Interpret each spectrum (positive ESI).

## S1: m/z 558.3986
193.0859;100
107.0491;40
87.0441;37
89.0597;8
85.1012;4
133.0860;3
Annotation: By mass alone: 107.0491 C7H7O+, 89.0597 C4H9O2+, 87.0441 C4H7O2+. Tentative formulas, best first: C30H56NO8+, score 0.48. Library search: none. Eluted at 6.3 min.

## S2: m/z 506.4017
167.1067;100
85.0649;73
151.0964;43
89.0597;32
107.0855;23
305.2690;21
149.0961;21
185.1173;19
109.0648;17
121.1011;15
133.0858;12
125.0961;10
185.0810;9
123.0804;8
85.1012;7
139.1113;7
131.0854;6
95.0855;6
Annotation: By mass alone: 149.0961 C10H13O+, 133.0858 C6H13O3+, 131.0854 C10H11+, 125.0961 C8H13O+, 123.0804 C8H11O+, 121.1011 C9H13+, 109.0648 C7H9O+, 107.0855 C8H11+, 95.0855 C7H11+, 89.0597 C4H9O2+, 85.1012 C6H13+, 85.0649 C5H9O+. Commonly read as 89.0597 (polyethylene glycol unit), though other structures fit. No confident formula. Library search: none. Eluted at 6.3 min.

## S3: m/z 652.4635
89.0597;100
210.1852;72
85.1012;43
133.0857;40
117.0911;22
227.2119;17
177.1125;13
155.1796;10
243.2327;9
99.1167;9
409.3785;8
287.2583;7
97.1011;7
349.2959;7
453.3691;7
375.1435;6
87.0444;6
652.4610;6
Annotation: By mass alone: 155.1796 C11H23+, 133.0857 C6H13O3+, 117.0911 C6H13O2+, 99.1167 C7H15+, 97.1011 C7H13+, 89.0597 C4H9O2+, 87.0444 C4H7O2+, 85.1012 C6H13+. Commonly read as 133.0857 (polyethylene glycol unit), 89.0597 (polyethylene glycol unit), though other structures fit. No confident formula. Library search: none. Eluted at 6.4 min.

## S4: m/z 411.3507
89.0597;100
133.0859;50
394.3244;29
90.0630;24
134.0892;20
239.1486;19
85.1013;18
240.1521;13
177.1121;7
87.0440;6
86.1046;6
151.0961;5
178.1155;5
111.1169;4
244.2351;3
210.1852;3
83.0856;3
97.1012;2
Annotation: [M+NH4]+ of C21H44O6; a weak lead is 2-[2-[2-[2-(2-undecoxyethoxy)ethoxy]ethoxy]ethoxy]ethanol, CCCCCCCCCCCOCCOCCOCCOCCOCCO or something close to it. Class: Organooxygen compounds. The selected precursor is its M+1 isotope peak. (p = 0.60). Eluted at 6.4 min.

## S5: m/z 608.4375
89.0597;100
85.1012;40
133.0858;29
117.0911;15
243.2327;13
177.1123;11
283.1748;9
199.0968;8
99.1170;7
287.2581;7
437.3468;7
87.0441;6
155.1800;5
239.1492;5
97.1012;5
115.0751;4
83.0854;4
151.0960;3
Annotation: Tentative formulas, best first: C31H62NO10+, score 0.53. If right, neutral C31H58O10, [M+NH4]+. Under C31H62NO10+: main product ions: 437.3468 C23H49O7+, 287.2581 C17H35O3+, 283.1748 C12H27O7+, 243.2327 C15H31O2+, 239.1492 C10H23O6+, 199.0968 C10H15O4+, 177.1123 C8H17O4+, 155.1800 C11H23+, 133.0858 C6H13O3+, 117.0911 C6H13O2+, 115.0751 C6H11O2+, 99.1170 C7H15+, 97.1012 C7H13+, 89.0597 C4H9O2+, 87.0441 C4H7O2+, 85.1012 C6H13+. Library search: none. Eluted at 6.4 min.

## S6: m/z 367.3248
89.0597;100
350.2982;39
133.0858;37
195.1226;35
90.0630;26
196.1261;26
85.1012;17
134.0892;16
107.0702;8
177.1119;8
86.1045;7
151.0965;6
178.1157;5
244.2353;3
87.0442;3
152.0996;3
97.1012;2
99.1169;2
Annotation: Tentative composition C19H44NO5+. The selected precursor is its M+1 isotope peak. (p = 0.52). Eluted at 6.4 min.

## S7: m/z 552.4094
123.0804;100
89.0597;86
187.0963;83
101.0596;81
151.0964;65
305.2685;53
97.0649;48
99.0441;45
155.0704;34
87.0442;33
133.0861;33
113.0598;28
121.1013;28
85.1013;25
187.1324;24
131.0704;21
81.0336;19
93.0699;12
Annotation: Tentative formulas, best first: C28H58NO9+, score 0.52. If right, neutral C28H54O9, [M+NH4]+. Under C28H58NO9+: fragments: 305.2685 C17H37O4+, 187.1324 C10H19O3+, 187.0963 C9H15O4+, 155.0704 C8H11O3+, 151.0964 C6H15O4+, 133.0861 C6H13O3+, 131.0704 C6H11O3+, 123.0804 C8H11O+, 121.1013 C9H13+, 113.0598 C6H9O2+, 101.0596 C5H9O2+, 99.0441 C5H7O2+, 97.0649 C6H9O+, 93.0699 C7H9+, 89.0597 C4H9O2+, 87.0442 C4H7O2+, 85.1013 C6H13+, 81.0336 C5H5O+. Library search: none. Eluted at 6.4 min.

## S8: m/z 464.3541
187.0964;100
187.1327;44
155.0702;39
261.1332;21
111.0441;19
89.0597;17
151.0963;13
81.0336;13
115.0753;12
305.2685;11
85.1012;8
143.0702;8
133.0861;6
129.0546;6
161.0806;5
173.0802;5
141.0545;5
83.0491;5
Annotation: By mass alone: 155.0702 C8H11O3+, 143.0702 C7H11O3+, 133.0861 C6H13O3+, 129.0546 C6H9O3+, 115.0753 C6H11O2+, 111.0441 C6H7O2+, 89.0597 C4H9O2+, 85.1012 C6H13+, 81.0336 C5H5O+. Commonly read as 89.0597 (polyethylene glycol unit), though other structures fit. No confident formula. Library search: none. Eluted at 6.5 min.

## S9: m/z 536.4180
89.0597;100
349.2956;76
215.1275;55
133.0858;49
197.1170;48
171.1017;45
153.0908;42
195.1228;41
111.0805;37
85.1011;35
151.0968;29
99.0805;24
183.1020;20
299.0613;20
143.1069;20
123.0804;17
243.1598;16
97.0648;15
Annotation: By mass alone: 171.1017 C9H15O3+, 143.1069 C8H15O2+, 133.0858 C6H13O3+, 123.0804 C8H11O+, 111.0805 C7H11O+, 99.0805 C6H11O+, 97.0648 C6H9O+, 89.0597 C4H9O2+, 85.1011 C6H13+. Commonly read as 133.0858 (polyethylene glycol unit), 89.0597 (polyethylene glycol unit), though other structures fit. No confident formula. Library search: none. Eluted at 6.5 min.

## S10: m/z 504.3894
89.0597;100
151.0965;93 C6H15O4+
97.0648;75 C6H9O+
305.2685;68 C17H37O4+
183.1016;65 C10H15O3+
123.0805;47 C8H11O+
165.0910;38 C10H13O2+
133.0859;33
93.0699;23 C7H9+
95.0855;21 C7H11+
95.0491;20 C6H7O+
139.0752;18 C8H11O2+
85.1013;17 C6H13+
107.0853;17 C8H11+
119.0857;15 C9H11+
137.0962;13 C9H13O+
105.0699;13 C8H9+
151.0776;12
Annotation: Tentative composition C27H54NO7+. This ion alone may not settle the call. (p = 0.88). Eluted at 6.5 min.

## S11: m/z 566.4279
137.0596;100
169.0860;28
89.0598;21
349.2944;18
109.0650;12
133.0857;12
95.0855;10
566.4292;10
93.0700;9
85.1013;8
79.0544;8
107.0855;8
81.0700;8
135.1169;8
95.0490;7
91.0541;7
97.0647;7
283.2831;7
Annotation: By mass alone: 135.1169 C10H15+, 133.0857 C6H13O3+, 109.0650 C7H9O+, 107.0855 C8H11+, 97.0647 C6H9O+, 95.0855 C7H11+, 95.0490 C6H7O+, 93.0700 C7H9+, 91.0541 C7H7+, 89.0598 C4H9O2+, 85.1013 C6H13+, 81.0700 C6H9+, 79.0544 C6H7+. Commonly read as 89.0598 (polyethylene glycol unit), though other structures fit. No confident formula. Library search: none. Eluted at 6.5 min.

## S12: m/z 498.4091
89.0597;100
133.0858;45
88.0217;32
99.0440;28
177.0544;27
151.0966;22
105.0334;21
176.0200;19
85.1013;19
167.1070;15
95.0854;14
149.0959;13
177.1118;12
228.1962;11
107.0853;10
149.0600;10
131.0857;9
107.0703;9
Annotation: By mass alone: 167.1070 C10H15O2+, 151.0966 C6H15O4+, 149.0959 C10H13O+, 133.0858 C6H13O3+, 131.0857 C10H11+, 107.0853 C8H11+, 107.0703 C4H11O3+, 99.0440 C5H7O2+, 95.0854 C7H11+, 89.0597 C4H9O2+, 85.1013 C6H13+. Commonly read as 133.0858 (polyethylene glycol unit), 89.0597 (polyethylene glycol unit), though other structures fit. No confident formula. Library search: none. Eluted at 6.5 min.

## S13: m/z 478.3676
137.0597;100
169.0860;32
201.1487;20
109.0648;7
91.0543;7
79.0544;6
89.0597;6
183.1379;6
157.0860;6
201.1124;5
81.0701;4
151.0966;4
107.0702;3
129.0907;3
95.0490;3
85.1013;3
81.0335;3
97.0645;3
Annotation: By mass alone: 157.0860 C8H13O3+, 109.0648 C7H9O+, 91.0543 C7H7+, 89.0597 C4H9O2+, 79.0544 C6H7+. No confident formula. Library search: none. Eluted at 6.6 min.

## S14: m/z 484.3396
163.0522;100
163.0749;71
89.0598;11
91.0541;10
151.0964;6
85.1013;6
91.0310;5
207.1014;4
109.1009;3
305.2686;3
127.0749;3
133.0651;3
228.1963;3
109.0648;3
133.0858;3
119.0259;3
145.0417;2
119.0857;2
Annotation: Tentative formulas, best first: C23H51NO7P+, score 0.73. If right, neutral C23H50NO7P, [M+H]+. Under C23H51NO7P+: main product ions: 207.1014 C12H15O3+, 163.0749 C10H11O2+, 163.0522 C6H12O3P+, 151.0964 C6H15O4+, 91.0541 C7H7+, 89.0598 C4H9O2+, 85.1013 C6H13+. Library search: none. Eluted at 6.6 min.

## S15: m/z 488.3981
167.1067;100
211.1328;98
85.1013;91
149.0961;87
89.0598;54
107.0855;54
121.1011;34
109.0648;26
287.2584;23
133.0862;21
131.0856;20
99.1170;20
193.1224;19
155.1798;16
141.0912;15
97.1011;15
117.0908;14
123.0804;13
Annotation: By mass alone: 155.1798 C11H23+, 149.0961 C10H13O+, 141.0912 C8H13O2+, 133.0862 C6H13O3+, 131.0856 C10H11+, 123.0804 C8H11O+, 121.1011 C9H13+, 117.0908 C6H13O2+, 109.0648 C7H9O+, 107.0855 C8H11+, 99.1170 C7H15+, 97.1011 C7H13+, 89.0598 C4H9O2+, 85.1013 C6H13+. Commonly read as 133.0862 (polyethylene glycol unit), 89.0598 (polyethylene glycol unit), though other structures fit. No confident formula. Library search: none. Eluted at 6.6 min.

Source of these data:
Source given for the study: environmental samples
Instrument: Q Exactive
Study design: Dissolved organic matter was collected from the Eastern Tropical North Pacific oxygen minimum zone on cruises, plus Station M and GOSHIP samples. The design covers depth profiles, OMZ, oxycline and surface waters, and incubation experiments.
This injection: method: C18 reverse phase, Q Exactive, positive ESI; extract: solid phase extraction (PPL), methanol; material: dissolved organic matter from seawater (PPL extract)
Dataset: Lab ETNP 2017 and 2018
Accession: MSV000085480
